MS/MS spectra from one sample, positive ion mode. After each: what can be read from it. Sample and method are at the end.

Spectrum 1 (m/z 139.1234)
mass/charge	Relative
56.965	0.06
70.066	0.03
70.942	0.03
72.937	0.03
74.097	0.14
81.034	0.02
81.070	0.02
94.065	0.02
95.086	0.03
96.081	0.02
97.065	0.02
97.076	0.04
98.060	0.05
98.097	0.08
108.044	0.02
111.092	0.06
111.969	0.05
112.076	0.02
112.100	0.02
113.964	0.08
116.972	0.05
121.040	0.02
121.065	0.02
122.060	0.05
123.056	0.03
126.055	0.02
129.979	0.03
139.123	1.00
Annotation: Tentative composition C8H15N2+. This spectrum alone may not be enough to confirm it. Retention 197 s.

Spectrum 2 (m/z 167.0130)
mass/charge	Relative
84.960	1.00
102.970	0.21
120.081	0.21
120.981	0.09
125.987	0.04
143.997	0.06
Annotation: Reads as calcium adduct ion (CaC5H7N2O2+). Confidence 0.86. Retention 198 s.

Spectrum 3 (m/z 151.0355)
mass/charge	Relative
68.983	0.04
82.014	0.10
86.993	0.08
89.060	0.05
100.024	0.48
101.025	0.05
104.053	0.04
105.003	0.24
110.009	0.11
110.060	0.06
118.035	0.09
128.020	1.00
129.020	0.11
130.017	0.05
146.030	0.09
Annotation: Reads as magnesium adduct ion (MgC5H7N2O2+). Confidence 0.79. Retention 200 s.

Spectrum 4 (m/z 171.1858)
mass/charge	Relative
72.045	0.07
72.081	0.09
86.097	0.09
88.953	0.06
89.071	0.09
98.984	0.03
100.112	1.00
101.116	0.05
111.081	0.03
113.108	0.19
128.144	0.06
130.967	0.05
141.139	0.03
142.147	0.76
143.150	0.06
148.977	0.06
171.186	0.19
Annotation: C10H23N2+; most likely C10H22N2 as [M+H]+. No structure assigned. Confidence 0.89. Retention 203 s.
Assigned peaks: 171.186 = precursor; 128.144 = C8H18N+ (loss of C2H5N); 113.108 = C6H13N2+ (loss of C4H10); 100.112 = C6H14N+ (loss of C4H9N); 86.097 = C5H12N+ (loss of C5H11N); 72.081 = C4H10N+ (loss of C6H13N)
Possible structures for C10H22N2 [M+H]+ (probability): N,N,N',N'-tetraethylethene-1,2-diamine, CCN(C=CN(CC)CC)CC 17%; not listed 83%

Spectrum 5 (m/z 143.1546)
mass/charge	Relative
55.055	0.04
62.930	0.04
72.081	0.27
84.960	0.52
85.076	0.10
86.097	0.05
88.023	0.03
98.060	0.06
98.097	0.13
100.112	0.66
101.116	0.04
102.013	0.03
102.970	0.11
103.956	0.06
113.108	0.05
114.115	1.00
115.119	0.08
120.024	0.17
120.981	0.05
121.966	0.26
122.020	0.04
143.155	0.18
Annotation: C8H19N2+; most likely C8H18N2 as [M+H]+. No structure assigned. Confidence 0.74. Retention 205 s.
Assigned peaks: 143.155 = precursor; 113.108 = C6H13N2+ (loss of C2H6); 100.112 = C6H14N+ (loss of C2H5N); 98.097 = C6H12N+ (loss of C2H7N); 86.097 = C5H12N+ (loss of C3H7N); 85.076 = C4H9N2+ (loss of C4H10); 72.081 = C4H10N+ (loss of C4H9N)

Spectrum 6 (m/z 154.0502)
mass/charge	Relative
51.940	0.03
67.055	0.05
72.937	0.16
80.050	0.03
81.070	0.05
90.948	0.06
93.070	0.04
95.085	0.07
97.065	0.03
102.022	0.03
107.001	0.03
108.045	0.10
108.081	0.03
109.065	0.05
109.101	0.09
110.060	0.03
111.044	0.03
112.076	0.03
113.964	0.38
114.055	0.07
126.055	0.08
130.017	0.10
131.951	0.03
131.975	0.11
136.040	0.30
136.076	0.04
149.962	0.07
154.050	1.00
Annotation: C7H8NO3+; most likely C7H7NO3 as [M+H]+. No structure assigned. Retention 206 s.

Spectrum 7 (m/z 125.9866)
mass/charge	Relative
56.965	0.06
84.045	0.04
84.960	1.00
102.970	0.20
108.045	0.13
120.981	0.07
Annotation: Reads as calcium adduct ion (CaC3H4NO2+). Confidence 0.65. Retention 207 s.

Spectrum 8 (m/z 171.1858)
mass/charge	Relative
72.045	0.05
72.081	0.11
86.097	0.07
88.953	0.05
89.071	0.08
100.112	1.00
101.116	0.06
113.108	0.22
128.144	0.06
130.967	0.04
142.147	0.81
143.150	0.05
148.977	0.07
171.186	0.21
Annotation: C10H23N2+; most likely C10H22N2 as [M+H]+. No structure assigned. Confidence 0.89. Retention 214 s.
Assigned peaks: 171.186 = precursor; 128.144 = C8H18N+ (loss of C2H5N); 113.108 = C6H13N2+ (loss of C4H10); 100.112 = C6H14N+ (loss of C4H9N); 86.097 = C5H12N+ (loss of C5H11N); 72.081 = C4H10N+ (loss of C6H13N)
Possible structures for C10H22N2 [M+H]+ (probability): N,N,N',N'-tetraethylethene-1,2-diamine, CCN(C=CN(CC)CC)CC 17%; not listed 83%

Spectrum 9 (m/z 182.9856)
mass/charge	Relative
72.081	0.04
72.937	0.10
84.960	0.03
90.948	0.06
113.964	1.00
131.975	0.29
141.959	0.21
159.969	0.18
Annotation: Likely inorganic or metal-containing ion. Confidence 0.80. Retention 218 s.

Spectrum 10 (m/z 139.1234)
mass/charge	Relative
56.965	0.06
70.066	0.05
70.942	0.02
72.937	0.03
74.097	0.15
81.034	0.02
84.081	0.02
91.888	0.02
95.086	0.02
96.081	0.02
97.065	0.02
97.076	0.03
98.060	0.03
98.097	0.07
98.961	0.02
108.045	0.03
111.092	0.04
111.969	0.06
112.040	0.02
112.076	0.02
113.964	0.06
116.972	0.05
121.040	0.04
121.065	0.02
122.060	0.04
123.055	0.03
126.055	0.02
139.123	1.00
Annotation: Tentative composition C8H15N2+. This spectrum alone may not be enough to confirm it. Retention 219 s.

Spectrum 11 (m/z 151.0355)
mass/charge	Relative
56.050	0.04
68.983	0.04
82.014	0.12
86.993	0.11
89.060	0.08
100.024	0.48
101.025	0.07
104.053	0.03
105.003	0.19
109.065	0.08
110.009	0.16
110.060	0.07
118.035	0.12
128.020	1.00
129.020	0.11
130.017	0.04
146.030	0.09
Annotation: Reads as magnesium adduct ion (MgC5H7N2O2+). Confidence 0.79. Retention 224 s.

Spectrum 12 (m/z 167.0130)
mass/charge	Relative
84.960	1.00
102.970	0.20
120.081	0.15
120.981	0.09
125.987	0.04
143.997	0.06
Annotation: Reads as calcium adduct ion (CaC5H7N2O2+). Confidence 0.86. Retention 227 s.

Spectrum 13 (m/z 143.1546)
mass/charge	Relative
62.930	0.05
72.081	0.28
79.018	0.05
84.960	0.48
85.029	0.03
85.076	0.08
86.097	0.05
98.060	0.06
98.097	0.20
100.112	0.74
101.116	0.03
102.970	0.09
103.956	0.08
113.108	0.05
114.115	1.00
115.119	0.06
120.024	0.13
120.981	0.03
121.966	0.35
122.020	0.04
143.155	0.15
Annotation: C8H19N2+; most likely C8H18N2 as [M+H]+. No structure assigned. Confidence 0.74. Retention 228 s.
Assigned peaks: 143.155 = precursor; 113.108 = C6H13N2+ (loss of C2H6); 100.112 = C6H14N+ (loss of C2H5N); 98.097 = C6H12N+ (loss of C2H7N); 86.097 = C5H12N+ (loss of C3H7N); 85.076 = C4H9N2+ (loss of C4H10); 72.081 = C4H10N+ (loss of C4H9N)

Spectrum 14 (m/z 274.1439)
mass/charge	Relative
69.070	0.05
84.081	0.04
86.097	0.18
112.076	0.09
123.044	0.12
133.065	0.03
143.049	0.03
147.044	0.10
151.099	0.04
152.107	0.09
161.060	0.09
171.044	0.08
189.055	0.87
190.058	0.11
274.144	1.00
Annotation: [M+H]+ of C16H19NO3; best candidate, uncertain: O=C(C=CC=Cc1ccc(O)c(O)c1)N1CCCCC1. Class: Piperidines. Confidence 0.66. Retention 231 s.
Assigned peaks: 274.144 = precursor; 189.055 = C11H9O3+ (loss of C5H11N); 171.044 = C11H7O2+; 161.060 = C10H9O2+; 152.107 = C9H14NO+; 147.044 = C9H7O2+; 123.044 = C7H7O2+; 112.076 = C6H10NO+; 86.097 = C5H12N+; 84.081 = C5H10N+; 69.070 = C5H9+
Possible structures for C16H19NO3 [M+H]+ (probability): O=C(C=CC=Cc1ccc(O)c(O)c1)N1CCCCC1 66%; not listed 34%

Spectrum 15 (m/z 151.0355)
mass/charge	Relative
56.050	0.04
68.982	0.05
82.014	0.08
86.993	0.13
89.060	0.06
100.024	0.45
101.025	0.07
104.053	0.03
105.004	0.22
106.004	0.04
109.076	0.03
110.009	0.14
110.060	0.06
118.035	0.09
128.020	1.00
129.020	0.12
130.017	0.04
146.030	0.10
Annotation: Reads as magnesium adduct ion (MgC5H7N2O2+). Confidence 0.79. Retention 236 s.

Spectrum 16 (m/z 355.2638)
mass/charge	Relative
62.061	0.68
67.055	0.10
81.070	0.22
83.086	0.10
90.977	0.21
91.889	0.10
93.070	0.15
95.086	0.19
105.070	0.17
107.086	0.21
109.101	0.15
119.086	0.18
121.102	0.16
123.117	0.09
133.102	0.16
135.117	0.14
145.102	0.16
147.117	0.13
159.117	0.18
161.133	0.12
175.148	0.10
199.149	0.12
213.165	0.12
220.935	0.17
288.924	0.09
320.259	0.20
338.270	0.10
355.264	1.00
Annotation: Composition C24H35O2+; not identified further. May be an in-source fragment. Confidence 0.94. Retention 236 s.
Assigned peaks: 355.264 = precursor; 213.165 = C16H21+; 199.149 = C15H19+; 175.148 = C13H19+; 161.133 = C12H17+; 159.117 = C12H15+; 147.117 = C11H15+; 145.102 = C11H13+; 135.117 = C10H15+; 133.102 = C10H13+; 123.117 = C9H15+; 121.102 = C9H13+; 119.086 = C9H11+; 109.101 = C8H13+; 107.086 = C8H11+; 105.070 = C8H9+; 95.086 = C7H11+; 93.070 = C7H9+; 83.086 = C6H11+; 81.070 = C6H9+; 67.055 = C5H7+

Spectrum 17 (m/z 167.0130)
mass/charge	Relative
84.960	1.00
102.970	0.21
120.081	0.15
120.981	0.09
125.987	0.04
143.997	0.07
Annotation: Reads as calcium adduct ion (CaC5H7N2O2+). Confidence 0.86. Retention 238 s.

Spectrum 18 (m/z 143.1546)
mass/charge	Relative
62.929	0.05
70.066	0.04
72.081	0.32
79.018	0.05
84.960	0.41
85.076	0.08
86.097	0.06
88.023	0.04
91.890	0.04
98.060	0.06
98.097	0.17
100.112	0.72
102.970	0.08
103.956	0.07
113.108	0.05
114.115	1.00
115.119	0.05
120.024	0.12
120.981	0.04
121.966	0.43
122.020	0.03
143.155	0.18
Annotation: C8H19N2+; most likely C8H18N2 as [M+H]+. No structure assigned. Confidence 0.73. Retention 239 s.
Assigned peaks: 143.155 = precursor; 113.108 = C6H13N2+ (loss of C2H6); 100.112 = C6H14N+ (loss of C2H5N); 98.097 = C6H12N+ (loss of C2H7N); 86.097 = C5H12N+ (loss of C3H7N); 85.076 = C4H9N2+ (loss of C4H10); 72.081 = C4H10N+ (loss of C4H9N)

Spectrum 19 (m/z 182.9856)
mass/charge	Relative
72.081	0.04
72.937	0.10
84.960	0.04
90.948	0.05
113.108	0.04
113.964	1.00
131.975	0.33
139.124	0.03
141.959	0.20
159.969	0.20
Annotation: Likely inorganic or metal-containing ion. Confidence 0.80. Retention 240 s.

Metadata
Organism or sample type: Homo sapiens
MS platform: Q Exactive
Preparation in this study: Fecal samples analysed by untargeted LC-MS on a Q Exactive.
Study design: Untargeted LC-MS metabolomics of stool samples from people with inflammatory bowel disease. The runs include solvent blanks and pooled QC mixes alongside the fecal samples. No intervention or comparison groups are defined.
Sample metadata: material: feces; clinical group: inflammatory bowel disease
Data set: IBD Stool Samples Metabolomics
